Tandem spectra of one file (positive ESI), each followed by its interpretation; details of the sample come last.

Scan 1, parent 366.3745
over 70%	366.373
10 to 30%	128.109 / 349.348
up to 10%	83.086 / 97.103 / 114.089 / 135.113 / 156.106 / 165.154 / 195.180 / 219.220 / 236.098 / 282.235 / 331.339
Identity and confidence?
Tentative composition C24H48NO+. Retention time: 733 s.

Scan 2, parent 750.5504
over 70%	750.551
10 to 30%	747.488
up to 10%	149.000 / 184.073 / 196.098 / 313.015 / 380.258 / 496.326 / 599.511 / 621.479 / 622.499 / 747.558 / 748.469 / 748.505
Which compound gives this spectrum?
Ion formula C41H77NNaO9+; adduct and structure open. This ion alone may not settle the call. Retention time: 720 s.

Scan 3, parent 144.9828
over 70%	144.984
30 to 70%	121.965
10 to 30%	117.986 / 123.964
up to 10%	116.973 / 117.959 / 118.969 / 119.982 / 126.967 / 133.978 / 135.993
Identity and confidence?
Reads as inorganic or metal-containing ion. Retention time: 727 s.

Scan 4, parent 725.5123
over 70%	599.501
30 to 70%	600.513
10 to 30%	250.156 / 544.280 / 723.480
up to 10%	133.103 [C10H13+] / 240.090 / 263.242 / 276.266 / 337.286 [C18H42O3P+] / 597.475 / 601.517 / 721.490 / 722.480
Annotation?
Tentatively CCCCC=CCCCCCCCC(=O)OCC(COP(=O)(O)OCC)OC(=O)CCCCCCCCC=CCC=CCC=CCCCCC or a related isomer (C41H73O8P, [M+H]+). Likely class: Glycerophospholipids. Retention time: 712 s.
Possible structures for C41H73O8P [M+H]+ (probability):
  14% CCCCCC=CCC=CCCCCCCCC(=O)OCC(COP(=O)(O)OCC)OC(=O)CCCCCCCC=CCC=CCCCCC
  10% CCC=CCC=CCC=CCCCCCCCCCC(=O)OC(COC(=O)CCCCCCCC=CCCCCCC)COP(=O)(O)OCC
  6% CCCCC=CCCCCCCCC(=O)OCC(COP(=O)(O)OCC)OC(=O)CCCCCCCCC=CCC=CCC=CCCCCC
  6% CCCC=CCC=CCCCCCCCC(=O)OCC(COP(=O)(O)OCC)OC(=O)CCCCCCCCCC=CCC=CCCCCC
  5% CCCCC=CCC=CCCCCCCCC(=O)OCC(COP(=O)(O)OCC)OC(=O)CCCCCCCC=CCC=CCCCCCC
  59% not listed

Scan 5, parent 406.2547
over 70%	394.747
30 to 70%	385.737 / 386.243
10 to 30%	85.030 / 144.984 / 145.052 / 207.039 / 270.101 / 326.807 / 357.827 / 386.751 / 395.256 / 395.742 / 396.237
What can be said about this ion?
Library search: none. Formula: undetermined. Small ions: 85.030 C4H5O2+. Retention time: 703 s.

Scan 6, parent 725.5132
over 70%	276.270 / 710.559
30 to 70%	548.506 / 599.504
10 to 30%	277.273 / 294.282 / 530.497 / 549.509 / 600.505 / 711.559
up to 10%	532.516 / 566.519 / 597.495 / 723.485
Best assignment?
Tentative composition C41H74O8P+. Much of the strong signal is not assigned to this ion. Retention time: 721 s.

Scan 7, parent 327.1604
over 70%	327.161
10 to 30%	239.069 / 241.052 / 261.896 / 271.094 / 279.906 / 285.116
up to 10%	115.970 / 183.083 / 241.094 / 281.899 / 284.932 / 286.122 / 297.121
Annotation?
Ion formula C20H23O4+; adduct and structure open. This scan alone may not settle the call. Retention time: 709 s.

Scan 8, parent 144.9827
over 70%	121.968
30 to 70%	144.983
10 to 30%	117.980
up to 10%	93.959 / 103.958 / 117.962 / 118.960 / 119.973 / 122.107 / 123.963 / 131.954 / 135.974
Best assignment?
Reads as inorganic or metal-containing ion. Retention time: 715 s.

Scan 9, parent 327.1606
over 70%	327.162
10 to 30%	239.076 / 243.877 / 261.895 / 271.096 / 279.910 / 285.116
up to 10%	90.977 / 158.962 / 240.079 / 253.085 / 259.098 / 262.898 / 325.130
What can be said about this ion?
Tentative composition C20H23O4+. Retention time: 741 s.

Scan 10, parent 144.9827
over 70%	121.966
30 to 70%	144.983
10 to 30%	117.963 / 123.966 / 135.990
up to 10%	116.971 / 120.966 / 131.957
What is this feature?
Tentative composition C2H7ClO3P+. This scan alone may not settle the call. Much of the strong signal is not assigned to this ion. Retention time: 729 s.

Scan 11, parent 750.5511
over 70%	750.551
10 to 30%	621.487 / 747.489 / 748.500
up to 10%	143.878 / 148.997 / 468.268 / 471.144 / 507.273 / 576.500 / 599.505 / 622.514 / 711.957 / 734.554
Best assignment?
Tentative composition C41H77NNaO9+. This ion alone may not settle the call. Retention time: 722 s.

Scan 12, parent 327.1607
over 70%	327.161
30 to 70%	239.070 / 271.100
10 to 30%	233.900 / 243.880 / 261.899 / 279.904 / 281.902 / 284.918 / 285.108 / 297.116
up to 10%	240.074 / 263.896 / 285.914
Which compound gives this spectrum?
Ion formula C20H23O4+; adduct and structure open. This scan alone may not settle the call. Retention time: 742 s.

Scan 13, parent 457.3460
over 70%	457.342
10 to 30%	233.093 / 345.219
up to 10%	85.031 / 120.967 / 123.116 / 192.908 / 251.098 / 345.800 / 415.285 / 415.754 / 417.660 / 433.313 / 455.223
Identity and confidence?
Ion formula C24H51NaO4P+; adduct and structure open. This scan alone may not settle the call. Retention time: 739 s.

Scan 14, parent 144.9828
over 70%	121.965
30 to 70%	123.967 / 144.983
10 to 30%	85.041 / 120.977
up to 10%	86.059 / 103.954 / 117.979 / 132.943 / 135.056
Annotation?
Tentative composition C5H2N2NaS+. Much of the strong signal is not assigned to this ion. Retention time: 721 s.

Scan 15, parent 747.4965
over 70%	747.496 [C41H73NaO8P+ precursor]
30 to 70%	148.999 [C2H7NaO4P+] / 621.492
10 to 30%	167.013 / 250.159 / 575.510 [C37H67O4+ loss of C4H6NaO4P] / 599.505 / 622.477 / 745.481
up to 10%	263.238 [C18H31O+] / 600.501 / 743.395 / 743.457 / 744.489
Identity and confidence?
Tentatively CCCCCC=CCC=CCCCCCCCC(=O)OCC(COP(=O)(O)OCC)OC(=O)CCCCCCCC=CCC=CCCCCC or a related isomer (C41H73O8P, [M+Na]+). This spectrum alone may not be enough to confirm it. Retention time: 747 s.
Possible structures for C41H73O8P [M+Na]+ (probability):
  13% CCCCCC=CCC=CCCCCCCCC(=O)OCC(COP(=O)(O)OCC)OC(=O)CCCCCCCC=CCC=CCCCCC
  11% CCCCCC=CCC=CCC=CCC=CCCCC(=O)OC(COC(=O)CCCCCCCCCCCCCCC)COP(=O)(O)OCC
  3% CCC=CCC=CCC=CCC=CCCC(=O)OC(COC(=O)CCCCCCCCCCCCCCCCCCC)COP(=O)(O)OCC
  73% not listed

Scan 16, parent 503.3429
over 70%	252.176 [C18H22N+]
10 to 30%	196.112 [C14H14N+] / 253.178
up to 10%	168.082 / 180.083 / 181.090 / 250.161 / 503.344 [C36H43N2+ precursor]
Identity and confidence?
Tentative composition C36H43N2+. Retention time: 709 s.

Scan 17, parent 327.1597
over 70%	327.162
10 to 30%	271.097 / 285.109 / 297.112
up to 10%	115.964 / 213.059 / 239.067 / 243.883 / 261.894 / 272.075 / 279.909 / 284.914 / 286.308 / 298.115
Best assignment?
Tentative composition C20H23O4+. Retention time: 708 s.

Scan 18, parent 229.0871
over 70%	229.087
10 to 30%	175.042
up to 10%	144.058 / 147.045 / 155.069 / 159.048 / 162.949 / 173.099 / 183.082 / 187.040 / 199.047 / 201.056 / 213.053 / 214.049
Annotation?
Ion C14H13O3+, likely [M+H]+ of C14H12O3; structure open. Retention time: 727 s.

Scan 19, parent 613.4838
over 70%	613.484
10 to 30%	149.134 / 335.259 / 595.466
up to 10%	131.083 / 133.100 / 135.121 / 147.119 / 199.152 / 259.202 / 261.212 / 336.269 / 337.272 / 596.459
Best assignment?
Ion formula C39H65O5+; adduct and structure open. This scan alone may not settle the call. Retention time: 722 s.

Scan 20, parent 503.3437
over 70%	252.175 [C18H22N+]
10 to 30%	181.088 / 196.113 [C14H14N+] / 253.180
up to 10%	117.964 / 153.071 / 168.085 / 182.095 / 184.123 / 254.178 / 318.218 / 447.279 / 500.316 / 503.340 [C36H43N2+ precursor]
Best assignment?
Tentative composition C36H43N2+. Retention time: 712 s.

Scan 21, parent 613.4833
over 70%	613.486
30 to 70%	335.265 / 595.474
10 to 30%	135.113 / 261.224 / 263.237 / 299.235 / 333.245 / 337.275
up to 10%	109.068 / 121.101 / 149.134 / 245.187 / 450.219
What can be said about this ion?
Tentative composition C39H65O5+. Retention time: 726 s.

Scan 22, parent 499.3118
over 70%	250.160 [C18H20N+]
30 to 70%	497.296
10 to 30%	220.112 [C16H14N+] / 234.129 [C17H16N+] / 251.164 / 377.202 [C27H25N2+ loss of C9H14] / 483.282 [C35H35N2+ loss of CH4] / 499.308 [C36H39N2+ precursor]
up to 10%	181.087 / 196.114 [C14H14N+] / 235.136 / 298.161 [C22H20N+] / 378.211 / 399.184 [C29H23N2+ loss of C7H16]
What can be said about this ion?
Tentative composition C36H39N2+. Retention time: 691 s.

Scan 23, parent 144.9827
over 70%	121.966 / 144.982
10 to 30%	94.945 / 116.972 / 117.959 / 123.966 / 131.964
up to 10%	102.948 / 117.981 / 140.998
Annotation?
Reads as inorganic or metal-containing ion. Retention time: 722 s.

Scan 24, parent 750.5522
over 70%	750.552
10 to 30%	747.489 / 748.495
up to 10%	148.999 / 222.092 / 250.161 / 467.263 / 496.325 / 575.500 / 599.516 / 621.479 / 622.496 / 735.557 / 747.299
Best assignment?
Ion formula C41H77NNaO9+; adduct and structure open. This ion alone may not settle the call. Retention time: 719 s.

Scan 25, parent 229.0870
over 70%	229.088 [C14H13O3+ precursor]
10 to 30%	213.056 [C13H9O3+ loss of CH4]
up to 10%	80.946 / 119.975 / 131.051 [C9H7O+ loss of C5H6O2] / 153.065 / 155.063 / 168.053 / 175.014 / 175.040 [C10H7O3+ loss of C4H6] / 183.111 / 187.050 / 211.081 / 214.067
Identity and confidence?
Ion formula C14H13O3+; adduct and structure open. Retention time: 729 s.
Possible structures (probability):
  25% Marmesin, CC(C)(O)C1Cc2cc3ccc(=O)oc3cc2O1 as [M+H-H2O]+
  19% Seselin, CC1(C)C=Cc2c(ccc3ccc(=O)oc23)O1 as [M+H]+
  9% Xanthyletin, CC1(C)C=Cc2cc3ccc(=O)oc3cc2O1 as [M+H]+
  47% not listed

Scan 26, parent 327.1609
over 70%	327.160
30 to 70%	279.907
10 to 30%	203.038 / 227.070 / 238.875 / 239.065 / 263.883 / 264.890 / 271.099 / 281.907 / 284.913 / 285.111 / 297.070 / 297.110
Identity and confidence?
Ion formula C20H23O4+; adduct and structure open. This scan alone may not settle the call. Much of the strong signal is not assigned to this ion. Retention time: 711 s.

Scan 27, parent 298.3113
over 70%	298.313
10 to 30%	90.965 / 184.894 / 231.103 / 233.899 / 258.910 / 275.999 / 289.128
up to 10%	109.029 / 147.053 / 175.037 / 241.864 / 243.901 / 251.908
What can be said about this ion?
Tentative composition C19H40NO+. This scan alone may not settle the call. Retention time: 704 s.

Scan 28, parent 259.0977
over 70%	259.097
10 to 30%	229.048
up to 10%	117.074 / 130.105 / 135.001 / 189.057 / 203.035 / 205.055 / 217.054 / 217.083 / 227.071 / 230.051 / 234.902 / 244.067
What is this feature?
Tentative composition C15H15O4+. Retention time: 719 s.

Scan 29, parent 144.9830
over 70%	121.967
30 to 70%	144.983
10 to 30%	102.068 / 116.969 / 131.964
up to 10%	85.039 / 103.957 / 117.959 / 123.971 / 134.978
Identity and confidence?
Tentative composition C5H2N2NaS+. This scan alone may not settle the call. Much of the strong signal is not assigned to this ion. Retention time: 728 s.

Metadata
Source: Citrus sinensis
MS platform: maXis 4G
Preparation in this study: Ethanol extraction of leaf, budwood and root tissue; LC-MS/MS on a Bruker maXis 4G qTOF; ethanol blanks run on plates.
This injection: health: Sick; material: Roots; genotype: rootstock Swingle; disease rating: 3.5; setting: orchard grove; extract: ethanol; strain: Hamlin scion
Dataset: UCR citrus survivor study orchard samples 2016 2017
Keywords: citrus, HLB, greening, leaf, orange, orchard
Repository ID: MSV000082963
